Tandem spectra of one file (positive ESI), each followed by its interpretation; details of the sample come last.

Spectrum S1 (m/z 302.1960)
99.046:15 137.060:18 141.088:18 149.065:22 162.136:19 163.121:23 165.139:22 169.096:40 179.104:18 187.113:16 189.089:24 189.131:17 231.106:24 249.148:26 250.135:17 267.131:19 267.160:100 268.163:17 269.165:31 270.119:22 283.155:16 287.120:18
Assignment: Ion formula C15H28NO5+; adduct and structure open. This scan alone may not settle the call. Much of the strong signal is not assigned to this ion. RT 3.2 min.

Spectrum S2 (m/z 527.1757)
140.020:6 153.054:6[C8H9O3+] 155.071:11[C8H11O3+] 181.051:100[C9H9O4+] 182.051:18 185.079:39[C9H13O4+] 199.061:14[C9H11O5+] 207.068:6[C11H11O4+] 207.103:6[C12H15O3+] 229.151:6 275.089:6[C15H15O5+] 320.153:6 325.091:16[C15H17O8+] 343.100:20[C15H19O9+] 344.100:7 355.143:7 401.662:6 444.218:7 452.212:6 473.751:7 494.715:6 524.268:9
Assignment: Ion C24H31O13+, likely [M+H]+ of C24H30O13; structure open. RT 3.3 min.
Chance of each structure for C24H30O13 [M+H]+: COc1cc(C(=O)OCC2OC(Oc3cc(OC)c(OC)c(OC)c3)C(O)C(O)C2O)cc(OC)c1O, p=29%; COc1cc(OC)c(OC2OC(COC(=O)c3cc(OC)c(O)c(OC)c3)C(O)C(O)C2O)c(OC)c1 (in silico), p=5%; not listed, p=66%

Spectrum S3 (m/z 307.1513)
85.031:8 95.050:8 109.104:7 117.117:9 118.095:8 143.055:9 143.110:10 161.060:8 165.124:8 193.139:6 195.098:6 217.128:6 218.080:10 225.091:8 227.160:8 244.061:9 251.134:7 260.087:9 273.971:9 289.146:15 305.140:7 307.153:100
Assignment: Ion formula probably C17H23O5+. This scan alone may not settle the call. RT 3.1 min.

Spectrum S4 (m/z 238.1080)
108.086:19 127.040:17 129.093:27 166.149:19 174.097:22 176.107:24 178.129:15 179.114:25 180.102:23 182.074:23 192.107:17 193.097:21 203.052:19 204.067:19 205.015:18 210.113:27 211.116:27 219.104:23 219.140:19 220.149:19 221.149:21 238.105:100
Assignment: Ion formula probably C12H16NO4+. This scan alone may not settle the call. Much of the strong signal is not assigned to this ion. RT 3.1 min.

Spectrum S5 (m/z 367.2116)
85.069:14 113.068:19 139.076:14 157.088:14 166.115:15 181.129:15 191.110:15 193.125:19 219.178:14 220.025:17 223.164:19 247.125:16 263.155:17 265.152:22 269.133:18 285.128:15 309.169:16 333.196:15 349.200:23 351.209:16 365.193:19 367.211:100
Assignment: Ion formula probably C18H32NaO6+. Another ion of the same compound would help confirm this. Much of the strong signal is not assigned to this ion. RT 3.3 min.

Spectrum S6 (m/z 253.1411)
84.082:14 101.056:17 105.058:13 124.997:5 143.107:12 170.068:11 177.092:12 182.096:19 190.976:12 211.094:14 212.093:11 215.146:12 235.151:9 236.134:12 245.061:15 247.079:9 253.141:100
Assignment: Neutral losses: C3H6 to 211.094. Small ions: 84.082 C5H10N+. Often a marker: 84.082 (lysine or pipecolate immonium); isomers are possible. RT 3.1 min.

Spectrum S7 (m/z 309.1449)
121.041:5[C6H5N2O+] 273.123:4[C15H17N2O3+] 291.135:49[C15H19N2O4+] 292.139:10 293.179:2 309.145:100[precursor]
Assignment: Ion C15H21N2O5+, likely [M+H]+ of C15H20N2O5; structure open. RT 3.2 min.

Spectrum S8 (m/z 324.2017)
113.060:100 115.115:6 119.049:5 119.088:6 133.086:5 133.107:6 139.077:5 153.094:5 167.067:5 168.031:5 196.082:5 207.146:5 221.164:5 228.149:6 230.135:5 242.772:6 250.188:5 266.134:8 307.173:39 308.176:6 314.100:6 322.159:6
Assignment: Formula candidates: C14H30NO7+ (48% of fragment height). If right, neutral C14H26O7, [M+NH4]+. If C14H30NO7+: assigned ions: 307.173 C14H27O7+, 196.082 C6H14NO6+, 139.077 C8H11O2+, 133.086 C6H13O3+, 119.049 C8H7O+, 113.060 C6H9O2+. RT 3.2 min.

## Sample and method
Sample origin: Homo sapiens
Mass spectrometer: maXis
Clinical group: healthy
Method: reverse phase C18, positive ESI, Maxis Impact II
Material: skin swab, lower back
Time: Week 10
Title: Lululemon clothes study
